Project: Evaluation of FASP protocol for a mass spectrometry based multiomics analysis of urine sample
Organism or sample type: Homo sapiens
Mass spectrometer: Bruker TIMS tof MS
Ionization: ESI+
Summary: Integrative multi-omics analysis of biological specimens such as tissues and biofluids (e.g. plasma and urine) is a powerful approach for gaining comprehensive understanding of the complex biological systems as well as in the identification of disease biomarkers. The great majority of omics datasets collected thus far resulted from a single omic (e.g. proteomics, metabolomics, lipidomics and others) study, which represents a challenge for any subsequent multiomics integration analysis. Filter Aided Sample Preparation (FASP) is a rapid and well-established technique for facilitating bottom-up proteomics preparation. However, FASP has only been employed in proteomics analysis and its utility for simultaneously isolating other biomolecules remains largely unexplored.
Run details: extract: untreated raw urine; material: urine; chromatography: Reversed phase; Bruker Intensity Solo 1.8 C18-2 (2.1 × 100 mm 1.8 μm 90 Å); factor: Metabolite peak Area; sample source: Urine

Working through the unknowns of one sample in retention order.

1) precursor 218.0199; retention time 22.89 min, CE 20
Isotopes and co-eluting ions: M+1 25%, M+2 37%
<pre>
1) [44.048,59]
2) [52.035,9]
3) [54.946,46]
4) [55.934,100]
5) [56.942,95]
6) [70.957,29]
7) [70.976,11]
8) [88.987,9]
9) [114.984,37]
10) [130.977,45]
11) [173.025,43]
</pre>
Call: Likely inorganic or metal-containing ion.

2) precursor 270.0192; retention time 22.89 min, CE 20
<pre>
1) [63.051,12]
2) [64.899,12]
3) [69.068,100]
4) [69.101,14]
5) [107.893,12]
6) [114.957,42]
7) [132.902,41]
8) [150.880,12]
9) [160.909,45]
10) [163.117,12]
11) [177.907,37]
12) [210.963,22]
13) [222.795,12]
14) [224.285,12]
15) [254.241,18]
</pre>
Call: Likely inorganic or metal-containing ion. The spectrum may be mixed.

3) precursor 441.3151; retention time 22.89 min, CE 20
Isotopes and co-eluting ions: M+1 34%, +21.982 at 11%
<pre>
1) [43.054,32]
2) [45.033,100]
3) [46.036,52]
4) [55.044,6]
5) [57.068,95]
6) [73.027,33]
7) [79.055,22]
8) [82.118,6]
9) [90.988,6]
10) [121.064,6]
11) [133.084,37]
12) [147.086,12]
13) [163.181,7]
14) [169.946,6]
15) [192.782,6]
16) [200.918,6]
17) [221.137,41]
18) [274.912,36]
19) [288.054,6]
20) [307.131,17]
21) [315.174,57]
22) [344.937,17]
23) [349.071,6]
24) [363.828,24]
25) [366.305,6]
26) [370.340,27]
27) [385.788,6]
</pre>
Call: Small ions: 79.055 C6H7+, 73.027 C3H5O2+, 57.068 C4H9+, 45.033 C2H5O+, 43.054 C3H7+.

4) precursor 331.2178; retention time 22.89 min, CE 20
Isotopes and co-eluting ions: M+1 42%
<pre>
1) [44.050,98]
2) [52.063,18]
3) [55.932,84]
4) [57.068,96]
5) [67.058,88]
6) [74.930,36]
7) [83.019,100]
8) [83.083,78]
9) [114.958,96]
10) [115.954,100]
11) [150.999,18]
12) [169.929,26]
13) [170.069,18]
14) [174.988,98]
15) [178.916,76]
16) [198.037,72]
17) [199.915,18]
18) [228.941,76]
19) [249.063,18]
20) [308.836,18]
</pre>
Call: Small ions: 57.068 C4H9+, 44.050 C2H6N+.

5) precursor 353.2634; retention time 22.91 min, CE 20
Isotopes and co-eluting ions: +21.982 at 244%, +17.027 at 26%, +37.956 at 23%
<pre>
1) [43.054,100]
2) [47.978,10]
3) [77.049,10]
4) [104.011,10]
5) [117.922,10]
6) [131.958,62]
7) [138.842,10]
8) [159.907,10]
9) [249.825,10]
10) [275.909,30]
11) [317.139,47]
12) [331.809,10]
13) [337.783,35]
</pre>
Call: Tentative composition C21H37O4+. This ion alone may not settle the call. Much of the strong signal is not assigned to this ion.

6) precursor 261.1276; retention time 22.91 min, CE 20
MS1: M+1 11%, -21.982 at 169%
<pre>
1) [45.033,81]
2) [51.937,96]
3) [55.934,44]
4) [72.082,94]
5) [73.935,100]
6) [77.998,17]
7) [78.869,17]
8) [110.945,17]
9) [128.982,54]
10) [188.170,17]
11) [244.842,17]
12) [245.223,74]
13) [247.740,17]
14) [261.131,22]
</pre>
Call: Ion formula C10H22NaO6+; adduct and structure open. This ion alone may not settle the call. Much of the strong signal is not assigned to this ion.

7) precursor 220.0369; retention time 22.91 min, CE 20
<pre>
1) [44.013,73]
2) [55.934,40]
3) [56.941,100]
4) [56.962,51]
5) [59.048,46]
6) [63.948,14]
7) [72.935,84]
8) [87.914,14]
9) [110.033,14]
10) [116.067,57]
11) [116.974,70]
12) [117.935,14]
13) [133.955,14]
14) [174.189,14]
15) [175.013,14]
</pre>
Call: Likely inorganic or metal-containing ion. The spectrum may be mixed.

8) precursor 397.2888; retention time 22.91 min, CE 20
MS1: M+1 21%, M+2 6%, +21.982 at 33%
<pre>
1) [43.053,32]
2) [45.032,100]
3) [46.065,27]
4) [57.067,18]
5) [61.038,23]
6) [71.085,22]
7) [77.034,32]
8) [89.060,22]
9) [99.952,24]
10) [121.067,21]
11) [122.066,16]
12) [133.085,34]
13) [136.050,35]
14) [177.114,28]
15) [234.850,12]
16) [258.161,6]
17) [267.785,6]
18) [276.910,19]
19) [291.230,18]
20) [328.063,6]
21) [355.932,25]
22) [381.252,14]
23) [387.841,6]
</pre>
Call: Small ions: 89.060 C4H9O2+, 71.085 C5H11+, 46.065 C2H8N+, 45.032 C2H5O+, 43.053 C3H7+.
